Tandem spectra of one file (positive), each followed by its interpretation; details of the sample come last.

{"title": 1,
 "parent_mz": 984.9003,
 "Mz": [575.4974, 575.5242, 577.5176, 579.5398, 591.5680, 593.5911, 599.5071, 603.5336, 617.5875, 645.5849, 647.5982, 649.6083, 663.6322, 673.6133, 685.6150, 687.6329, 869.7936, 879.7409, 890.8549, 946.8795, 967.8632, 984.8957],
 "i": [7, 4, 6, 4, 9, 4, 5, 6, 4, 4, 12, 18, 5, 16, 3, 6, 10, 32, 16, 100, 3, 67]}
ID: Ion formula C63H118NO6+; adduct and structure open. This scan alone may not settle the call. Eluted at 11.2 min.
Fragment ions: 984.8957 precursor; 946.8795 C60H116NO6+ (loss of C3H2); 890.8549 C57H112NO5+ (loss of C6H6O); 869.7936 C57H105O5+; 673.6133 C44H81O4+; 649.6083 C42H81O4+; 647.5982 C42H79O4+; 645.5849 C42H77O4+; 617.5875 C41H77O3+; 603.5336 C39H71O4+; 591.5680 C39H75O3+; 577.5176 C37H69O4+; 575.5242 C34H71O6+

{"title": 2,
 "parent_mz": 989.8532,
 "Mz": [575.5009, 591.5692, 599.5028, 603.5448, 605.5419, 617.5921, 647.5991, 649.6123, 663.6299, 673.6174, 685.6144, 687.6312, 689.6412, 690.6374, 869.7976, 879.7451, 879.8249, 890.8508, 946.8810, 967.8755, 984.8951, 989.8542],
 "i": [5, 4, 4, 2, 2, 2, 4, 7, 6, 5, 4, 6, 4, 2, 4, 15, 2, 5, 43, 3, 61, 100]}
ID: Ion formula C63H114NaO6+; adduct and structure open. This ion alone may not settle the call. Eluted at 11.2 min.

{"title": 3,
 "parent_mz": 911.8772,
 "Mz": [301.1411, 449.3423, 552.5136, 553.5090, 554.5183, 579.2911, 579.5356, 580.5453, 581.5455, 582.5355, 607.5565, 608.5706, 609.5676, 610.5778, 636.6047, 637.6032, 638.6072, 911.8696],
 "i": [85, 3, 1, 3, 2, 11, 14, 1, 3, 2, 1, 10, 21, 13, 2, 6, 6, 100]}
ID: Tentative composition C56H115N2O6+. This ion alone may not settle the call. Eluted at 11.2 min.

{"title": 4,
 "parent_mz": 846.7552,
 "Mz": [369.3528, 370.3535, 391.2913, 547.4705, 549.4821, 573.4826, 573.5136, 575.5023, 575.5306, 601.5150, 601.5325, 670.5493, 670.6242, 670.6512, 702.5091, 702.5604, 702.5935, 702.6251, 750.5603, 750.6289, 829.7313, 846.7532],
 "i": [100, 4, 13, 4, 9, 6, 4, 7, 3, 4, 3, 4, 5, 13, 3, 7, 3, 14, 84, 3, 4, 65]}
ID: Tentative composition C53H100NO6+. Eluted at 11.2 min.
Fragment ions: 846.7532 precursor; 670.6512 C45H84NO2+; 575.5023 C37H67O4+; 573.4826 C37H65O4+; 369.3528 C27H45+

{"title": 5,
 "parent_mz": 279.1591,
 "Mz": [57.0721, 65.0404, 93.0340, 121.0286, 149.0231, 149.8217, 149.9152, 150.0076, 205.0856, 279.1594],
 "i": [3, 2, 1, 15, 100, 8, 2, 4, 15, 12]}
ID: Tentatively Dibutyl phthalate, CCCCOC(=O)c1ccccc1C(=O)OCCCC or a related isomer (C16H22O4, [M+H]+). Eluted at 11.3 min.
Fragment ions: 279.1594 precursor; 205.0856 C12H13O3+ (loss of C4H10O); 149.0231 C8H5O3+; 121.0286 C7H5O2+
Chance of each structure for C16H22O4 [M+H]+: 0.30 Octyl hydrogen phthalate, CCCCCCCCOC(=O)c1ccccc1C(=O)O; 0.20 Dibutyl phthalate, CCCCOC(=O)c1ccccc1C(=O)OCCCC; 0.06 Diisobutyl phthalate, CC(C)COC(=O)c1ccccc1C(=O)OCC(C)C; 0.44 other

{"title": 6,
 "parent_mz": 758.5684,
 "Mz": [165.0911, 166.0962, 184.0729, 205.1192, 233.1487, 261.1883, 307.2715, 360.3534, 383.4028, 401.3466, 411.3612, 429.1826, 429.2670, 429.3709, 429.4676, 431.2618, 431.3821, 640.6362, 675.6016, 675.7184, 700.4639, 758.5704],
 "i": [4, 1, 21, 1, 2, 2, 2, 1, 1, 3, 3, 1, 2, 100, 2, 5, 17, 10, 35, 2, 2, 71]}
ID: Likely formula C42H80NO8P ([M+H]+, ion C42H81NO8P+). Eluted at 11.3 min.
Fragment ions: 758.5704 precursor; 429.3709 C29H49O2+; 184.0729 C5H15NO4P+

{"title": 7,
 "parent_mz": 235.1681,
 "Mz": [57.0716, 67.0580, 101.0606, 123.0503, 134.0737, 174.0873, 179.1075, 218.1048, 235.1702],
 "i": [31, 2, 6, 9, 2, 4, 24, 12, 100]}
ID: Likely 3,5-Ditert-butyl-4-hydroxybenzaldehyde, CC(C)(C)c1cc(C=O)cc(C(C)(C)C)c1O (C15H22O2, [M+H]+). Eluted at 11.3 min.

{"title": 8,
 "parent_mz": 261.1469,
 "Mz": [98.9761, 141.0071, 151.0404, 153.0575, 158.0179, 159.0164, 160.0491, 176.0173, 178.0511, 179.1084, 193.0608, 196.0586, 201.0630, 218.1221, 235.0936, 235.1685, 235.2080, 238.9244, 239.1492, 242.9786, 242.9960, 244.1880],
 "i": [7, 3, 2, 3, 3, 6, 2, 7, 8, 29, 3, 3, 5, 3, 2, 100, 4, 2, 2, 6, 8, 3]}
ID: Tentative composition C16H21O3+. This ion alone may not settle the call. Eluted at 11.3 min.

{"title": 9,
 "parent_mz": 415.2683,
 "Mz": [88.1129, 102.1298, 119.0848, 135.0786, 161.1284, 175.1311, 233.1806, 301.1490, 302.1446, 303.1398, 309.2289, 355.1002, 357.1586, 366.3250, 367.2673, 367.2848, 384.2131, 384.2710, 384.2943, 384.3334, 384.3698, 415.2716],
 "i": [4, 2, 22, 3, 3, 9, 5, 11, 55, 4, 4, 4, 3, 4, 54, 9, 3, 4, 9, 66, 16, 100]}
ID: By mass alone: 119.0848 C9H11+, 88.1129 C5H14N+. Eluted at 11.4 min.

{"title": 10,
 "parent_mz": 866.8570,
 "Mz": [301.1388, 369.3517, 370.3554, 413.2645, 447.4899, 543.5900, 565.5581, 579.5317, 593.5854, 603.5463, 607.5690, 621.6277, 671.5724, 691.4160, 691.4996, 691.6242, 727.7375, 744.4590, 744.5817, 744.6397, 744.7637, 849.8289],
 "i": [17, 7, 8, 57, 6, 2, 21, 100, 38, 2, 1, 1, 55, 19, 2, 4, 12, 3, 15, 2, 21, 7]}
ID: Tentative composition C55H112NO5+. Eluted at 11.4 min.

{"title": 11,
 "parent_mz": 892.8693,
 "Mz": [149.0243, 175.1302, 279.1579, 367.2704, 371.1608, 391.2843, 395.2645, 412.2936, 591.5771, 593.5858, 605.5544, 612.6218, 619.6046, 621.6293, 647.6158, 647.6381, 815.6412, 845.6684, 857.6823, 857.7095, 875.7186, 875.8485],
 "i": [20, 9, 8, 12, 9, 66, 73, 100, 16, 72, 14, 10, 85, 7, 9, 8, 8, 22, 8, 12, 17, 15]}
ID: Tentative composition C57H114NO5+. Eluted at 11.4 min.

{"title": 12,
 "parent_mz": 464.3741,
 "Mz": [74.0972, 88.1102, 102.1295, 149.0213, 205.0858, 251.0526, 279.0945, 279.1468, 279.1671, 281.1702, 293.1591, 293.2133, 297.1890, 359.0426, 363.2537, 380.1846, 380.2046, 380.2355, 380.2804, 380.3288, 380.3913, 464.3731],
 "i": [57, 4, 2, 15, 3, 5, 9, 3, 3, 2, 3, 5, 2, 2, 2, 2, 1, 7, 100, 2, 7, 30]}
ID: Tentative composition C28H50NO4+. This scan alone may not settle the call. Eluted at 11.5 min.
Fragment ions: 464.3731 precursor; 380.2804 C22H38NO4+ (loss of C6H12); 74.0972 C4H12N+

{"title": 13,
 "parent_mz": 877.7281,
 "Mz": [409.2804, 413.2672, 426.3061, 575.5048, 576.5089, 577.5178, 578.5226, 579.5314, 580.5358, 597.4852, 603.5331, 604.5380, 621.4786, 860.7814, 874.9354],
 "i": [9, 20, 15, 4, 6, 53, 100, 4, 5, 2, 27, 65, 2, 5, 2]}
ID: Tentative composition C55H98NaO6+. Eluted at 11.7 min.

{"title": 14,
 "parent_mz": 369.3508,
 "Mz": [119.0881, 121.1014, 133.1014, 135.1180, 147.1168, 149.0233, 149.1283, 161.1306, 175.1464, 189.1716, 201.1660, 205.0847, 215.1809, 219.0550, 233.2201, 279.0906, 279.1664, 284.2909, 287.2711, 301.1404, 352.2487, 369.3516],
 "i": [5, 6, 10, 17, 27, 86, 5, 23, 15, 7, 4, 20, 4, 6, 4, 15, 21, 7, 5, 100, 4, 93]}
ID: Ion formula C27H45+; adduct and structure open. This scan alone may not settle the call. Much of the strong signal is not assigned to this ion. Eluted at 12.6 min.

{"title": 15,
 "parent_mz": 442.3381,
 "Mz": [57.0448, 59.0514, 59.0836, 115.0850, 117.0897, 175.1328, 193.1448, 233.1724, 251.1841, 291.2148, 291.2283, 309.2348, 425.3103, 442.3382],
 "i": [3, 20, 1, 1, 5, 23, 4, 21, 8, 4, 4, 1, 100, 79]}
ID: [M+NH4]+ of C21H44O8; probably PPG (7), CC(O)COC(C)COC(C)COC(C)COC(C)COC(C)COC(C)CO or a near isomer. Eluted at 15.9 min.
Fragment ions: 442.3382 precursor; 425.3103 C21H45O8+ (loss of NH3); 251.1841 C12H27O5+; 175.1328 C9H19O3+; 117.0897 C6H13O2+
Chance of each structure for C21H44O8 [M+NH4]+: 0.21 PPG (7), CC(O)COC(C)COC(C)COC(C)COC(C)COC(C)COC(C)CO; 0.07 CC(O)COCC(C)OCC(C)OCC(C)OCC(C)OCC(C)OCC(C)O; 0.06 OCCCOCCCOCCCOCCCOCCCOCCCOCCCO; 0.66 other

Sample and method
Sample: run type: pooled QC; method: QTOF positive mode
Project: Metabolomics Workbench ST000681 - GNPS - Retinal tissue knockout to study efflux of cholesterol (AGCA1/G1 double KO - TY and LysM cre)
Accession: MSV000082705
